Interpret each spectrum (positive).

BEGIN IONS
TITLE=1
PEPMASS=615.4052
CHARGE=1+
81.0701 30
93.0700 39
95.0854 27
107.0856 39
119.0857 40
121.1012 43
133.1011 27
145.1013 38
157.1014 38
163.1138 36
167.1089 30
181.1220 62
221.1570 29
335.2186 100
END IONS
Best ion formula, uncertain: C40H55O5+. tR 5.9 min.
Peaks:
- m/z 181.1220 C11H17O2+
- m/z 157.1014 C12H13+
- m/z 145.1013 C11H13+
- m/z 133.1011 C10H13+
- m/z 121.1012 C9H13+
- m/z 119.0857 C9H11+
- m/z 107.0856 C8H11+
- m/z 95.0854 C7H11+
- m/z 93.0700 C7H9+
- m/z 81.0701 C6H9+

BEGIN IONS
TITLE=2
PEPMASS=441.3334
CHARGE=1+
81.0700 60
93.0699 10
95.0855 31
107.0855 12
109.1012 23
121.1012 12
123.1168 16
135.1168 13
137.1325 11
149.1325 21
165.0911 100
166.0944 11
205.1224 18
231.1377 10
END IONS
Ion C29H45O3+, likely [M+H]+ of C29H44O3; structure open. Class: Prenol lipids. tR 5.9 min.
Candidates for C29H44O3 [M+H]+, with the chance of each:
- Vatiquinone, CC(C)=CCCC(C)=CCCC(C)=CCCC(C)(O)CCC1=C(C)C(=O)C(C)=C(C)C1=O: 41%
- 13'-hydroxy-alpha-tocotrienol, CC(=CCCC(C)=CCCC(C)=CCCC1(C)CCc2c(C)c(O)c(C)c(C)c2O1)CO: 13%
- CC(C)=CCCC(C)=CCCC(C)=CCCC1(C)CCc2c(CO)c(O)c(C)c(C)c2O1: 6%
- other: 40%
Peaks:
- m/z 231.1377 C15H19O2+
- m/z 205.1224 C13H17O2+
- m/z 165.0911 C10H13O2+
- m/z 149.1325 C11H17+
- m/z 137.1325 C10H17+
- m/z 135.1168 C10H15+
- m/z 123.1168 C9H15+
- m/z 121.1012 C9H13+
- m/z 109.1012 C8H13+
- m/z 107.0855 C8H11+
- m/z 95.0855 C7H11+
- m/z 93.0699 C7H9+
- m/z 81.0700 C6H9+

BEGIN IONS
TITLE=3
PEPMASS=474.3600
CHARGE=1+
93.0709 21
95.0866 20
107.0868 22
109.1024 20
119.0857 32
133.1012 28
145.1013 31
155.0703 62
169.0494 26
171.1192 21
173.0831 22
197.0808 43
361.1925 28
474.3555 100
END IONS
Best ion formula, uncertain: C29H48NO4+. The call may need more than this one scan. tR 6.0 min.
Peaks:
- m/z 474.3555 precursor
- m/z 197.0808 C10H13O4+
- m/z 173.0831 C11H11NO+•
- m/z 169.0494 C8H9O4+
- m/z 155.0703 C8H11O3+
- m/z 145.1013 C11H13+
- m/z 133.1012 C10H13+
- m/z 119.0857 C9H11+
- m/z 95.0866 C7H11+
- m/z 93.0709 C7H9+

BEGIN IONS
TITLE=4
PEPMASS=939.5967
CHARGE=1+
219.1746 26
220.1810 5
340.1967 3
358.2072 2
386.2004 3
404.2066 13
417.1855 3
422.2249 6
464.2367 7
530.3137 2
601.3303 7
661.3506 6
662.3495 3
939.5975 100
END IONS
Best ion formula, uncertain: C56H84NaO10+. tR 6.0 min.
Candidates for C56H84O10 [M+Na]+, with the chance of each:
- CC(C)(C)c1cc(CCC(=O)OCC(CO)(COC(=O)CCc2cc(C(C)(C)C)c(O)c(C(C)(C)C)c2)COC(=O)CCc2cc(C(C)(C)C)c(O)c(C(C)(C)C)c2)cc(C(C)(C)C)c1O: 46%
- other: 54%
Peaks:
- m/z 939.5975 precursor
- m/z 662.3495 C39H50O9+•
- m/z 404.2066 C19H32O9+•
- m/z 219.1746 C15H23O+

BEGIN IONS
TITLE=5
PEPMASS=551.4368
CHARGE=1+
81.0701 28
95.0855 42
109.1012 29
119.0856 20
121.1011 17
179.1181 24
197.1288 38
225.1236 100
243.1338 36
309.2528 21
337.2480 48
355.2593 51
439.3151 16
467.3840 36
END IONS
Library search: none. No formula scored well. Fragments with one fitting formula: 121.1011 C9H13+, 119.0856 C9H11+, 109.1012 C8H13+, 95.0855 C7H11+, 81.0701 C6H9+. tR 6.0 min.

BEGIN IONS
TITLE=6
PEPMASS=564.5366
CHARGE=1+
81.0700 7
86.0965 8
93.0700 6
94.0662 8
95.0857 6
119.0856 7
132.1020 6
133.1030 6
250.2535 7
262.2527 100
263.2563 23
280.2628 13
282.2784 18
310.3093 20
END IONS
Ion C36H70NO3+, likely [M+H]+ of C36H69NO3; structure open. A better scan would help confirm this. tR 6.1 min.
Peaks:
- m/z 310.3093 C20H40NO+
- m/z 282.2784 C18H36NO+
- m/z 280.2628 C18H34NO+
- m/z 262.2527 C18H32N+
- m/z 250.2535 C17H32N+
- m/z 132.1020 C6H14NO2+
- m/z 119.0856 C9H11+
- m/z 95.0857 C7H11+
- m/z 94.0662 C6H8N+
- m/z 93.0700 C7H9+
- m/z 86.0965 C5H12N+
- m/z 81.0700 C6H9+

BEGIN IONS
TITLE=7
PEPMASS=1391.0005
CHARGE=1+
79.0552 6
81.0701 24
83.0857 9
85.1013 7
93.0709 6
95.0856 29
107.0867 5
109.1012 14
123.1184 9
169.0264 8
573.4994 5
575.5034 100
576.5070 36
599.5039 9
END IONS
Ion formula C76H146NO16P2+; adduct and structure open. This ion alone may not settle the call. Much of the strong signal is not assigned to this ion. tR 6.1 min.

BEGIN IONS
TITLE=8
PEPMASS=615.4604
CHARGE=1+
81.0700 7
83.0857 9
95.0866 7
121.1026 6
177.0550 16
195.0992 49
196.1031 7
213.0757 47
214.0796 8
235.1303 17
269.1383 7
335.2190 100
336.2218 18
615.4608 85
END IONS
Ion C36H64NaO6+, likely [M+Na]+ of C36H64O6; structure open. Class: Fatty Acyls. tR 6.1 min.
Peaks:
- m/z 615.4608 precursor
- m/z 335.2190 C18H32NaO4+
- m/z 269.1383 C14H21O5+
- m/z 235.1303 C12H20NaO3+
- m/z 213.0757 C10H13O5+
- m/z 195.0992 C9H16NaO3+
- m/z 177.0550 C10H9O3+
- m/z 95.0866 C7H11+
- m/z 83.0857 C6H11+
- m/z 81.0700 C6H9+

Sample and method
Source: Zea mays
Instrument: Q-Exactive
Preparation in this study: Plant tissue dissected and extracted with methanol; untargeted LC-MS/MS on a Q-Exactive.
Material: corn plant tissue
Extract: methanol
Treatment: untreated control
Study: Corn-Bacillus Interaction V
